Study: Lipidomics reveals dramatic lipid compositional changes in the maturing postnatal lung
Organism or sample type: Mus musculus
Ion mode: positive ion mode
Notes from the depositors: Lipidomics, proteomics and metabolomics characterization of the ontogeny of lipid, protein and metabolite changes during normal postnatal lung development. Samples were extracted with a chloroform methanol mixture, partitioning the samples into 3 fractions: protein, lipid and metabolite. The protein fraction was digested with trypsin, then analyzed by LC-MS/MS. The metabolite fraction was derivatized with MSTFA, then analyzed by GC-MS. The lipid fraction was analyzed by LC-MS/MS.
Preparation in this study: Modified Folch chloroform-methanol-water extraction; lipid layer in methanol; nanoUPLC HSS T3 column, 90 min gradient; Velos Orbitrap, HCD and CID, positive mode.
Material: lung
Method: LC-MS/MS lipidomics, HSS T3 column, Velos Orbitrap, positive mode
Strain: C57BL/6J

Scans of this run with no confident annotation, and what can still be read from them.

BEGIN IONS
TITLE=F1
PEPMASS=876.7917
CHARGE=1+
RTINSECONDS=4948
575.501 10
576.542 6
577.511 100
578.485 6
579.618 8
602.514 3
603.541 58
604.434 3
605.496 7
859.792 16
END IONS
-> Tentative composition C55H106NO6+.

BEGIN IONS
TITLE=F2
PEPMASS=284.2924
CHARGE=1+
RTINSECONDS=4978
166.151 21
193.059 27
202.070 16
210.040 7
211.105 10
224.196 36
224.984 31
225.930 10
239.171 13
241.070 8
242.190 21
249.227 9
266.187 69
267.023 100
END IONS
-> Tentative composition C18H38NO+. Much of the strong signal is not assigned to this ion.

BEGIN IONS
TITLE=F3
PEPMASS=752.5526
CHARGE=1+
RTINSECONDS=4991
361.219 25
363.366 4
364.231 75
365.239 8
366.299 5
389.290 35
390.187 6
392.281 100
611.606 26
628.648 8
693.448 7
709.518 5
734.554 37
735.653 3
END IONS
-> Tentative composition C43H79NO7P+.

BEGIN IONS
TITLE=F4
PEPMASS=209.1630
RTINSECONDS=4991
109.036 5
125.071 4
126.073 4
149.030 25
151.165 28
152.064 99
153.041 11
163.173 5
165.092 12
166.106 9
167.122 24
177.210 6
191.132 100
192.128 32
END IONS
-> Composition C12H21N2O+; not identified further. This scan alone may not settle the call. Much of the strong signal is not assigned to this ion.

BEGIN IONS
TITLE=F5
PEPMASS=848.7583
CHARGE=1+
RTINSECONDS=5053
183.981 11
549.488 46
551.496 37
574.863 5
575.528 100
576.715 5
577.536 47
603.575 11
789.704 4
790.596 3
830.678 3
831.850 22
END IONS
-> Tentative composition C53H102NO6+. This scan alone may not settle the call.

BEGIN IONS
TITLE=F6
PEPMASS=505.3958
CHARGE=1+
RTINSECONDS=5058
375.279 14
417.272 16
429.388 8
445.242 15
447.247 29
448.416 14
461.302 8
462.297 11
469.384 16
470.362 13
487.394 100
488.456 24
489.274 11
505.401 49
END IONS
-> Tentative composition C30H53N2O4+. Much of the strong signal is not assigned to this ion.

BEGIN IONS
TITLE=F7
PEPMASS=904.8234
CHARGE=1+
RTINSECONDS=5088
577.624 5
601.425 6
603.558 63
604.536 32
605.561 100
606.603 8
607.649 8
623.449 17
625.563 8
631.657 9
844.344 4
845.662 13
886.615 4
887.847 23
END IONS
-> Tentative composition C57H110NO6+.

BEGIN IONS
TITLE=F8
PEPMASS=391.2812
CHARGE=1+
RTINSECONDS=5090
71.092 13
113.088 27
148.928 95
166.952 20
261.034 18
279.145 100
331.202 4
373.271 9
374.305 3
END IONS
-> Tentative composition C24H39O4+. Much of the strong signal is not assigned to this ion.

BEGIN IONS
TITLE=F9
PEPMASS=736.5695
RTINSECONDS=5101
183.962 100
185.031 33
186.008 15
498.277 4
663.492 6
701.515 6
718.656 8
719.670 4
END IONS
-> Ranked ion formulas (unconfirmed): C40H84NO6P2+, score 0.19. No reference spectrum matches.

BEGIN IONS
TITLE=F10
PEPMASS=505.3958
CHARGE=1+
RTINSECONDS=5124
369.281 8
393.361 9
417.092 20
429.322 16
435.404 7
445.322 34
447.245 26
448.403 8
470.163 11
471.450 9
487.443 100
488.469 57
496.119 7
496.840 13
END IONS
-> Composition C30H53N2O4+; not identified further. This scan alone may not settle the call. Much of the strong signal is not assigned to this ion.

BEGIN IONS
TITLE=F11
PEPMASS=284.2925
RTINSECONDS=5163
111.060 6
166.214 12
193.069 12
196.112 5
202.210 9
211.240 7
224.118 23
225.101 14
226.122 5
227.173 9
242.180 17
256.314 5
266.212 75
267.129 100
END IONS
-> Tentative composition C18H38NO+. Much of the strong signal is not assigned to this ion.

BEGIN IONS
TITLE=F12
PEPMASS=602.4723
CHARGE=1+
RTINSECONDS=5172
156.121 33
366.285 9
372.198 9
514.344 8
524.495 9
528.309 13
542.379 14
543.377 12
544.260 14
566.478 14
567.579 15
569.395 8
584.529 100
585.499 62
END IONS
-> Tentative composition C37H64NO5+. This scan alone may not settle the call. Much of the strong signal is not assigned to this ion.

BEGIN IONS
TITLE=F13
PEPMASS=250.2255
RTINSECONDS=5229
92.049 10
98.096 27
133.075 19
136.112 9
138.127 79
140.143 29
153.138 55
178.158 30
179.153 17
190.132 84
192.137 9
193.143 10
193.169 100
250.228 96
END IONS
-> By mass alone: 153.138 C9H17N2+, 140.143 C9H18N+, 138.127 C9H16N+, 136.112 C9H14N+, 98.096 C6H12N+, 92.049 C6H6N+. Formula: undetermined. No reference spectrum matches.

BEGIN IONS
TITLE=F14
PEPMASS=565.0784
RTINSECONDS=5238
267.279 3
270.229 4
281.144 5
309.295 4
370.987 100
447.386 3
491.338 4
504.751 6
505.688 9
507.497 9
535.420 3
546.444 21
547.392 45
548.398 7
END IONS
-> Tentative composition C16H27N2O16P2+. Confidence 0.66.
Candidates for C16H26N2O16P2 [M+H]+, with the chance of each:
dTDP-D-glucose, Cc1cn(C2CC(O)C(COP(=O)(O)OP(=O)(O)OC3OC(CO)C(O)C(O)C3O)O2)c(=O)[nH]c1=O: 30%
other: 70%

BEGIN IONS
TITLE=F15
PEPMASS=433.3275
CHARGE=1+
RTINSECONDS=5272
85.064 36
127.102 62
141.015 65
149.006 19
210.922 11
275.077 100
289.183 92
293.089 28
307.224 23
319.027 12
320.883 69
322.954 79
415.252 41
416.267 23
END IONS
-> Tentative composition C27H45O4+. Much of the strong signal is not assigned to this ion.
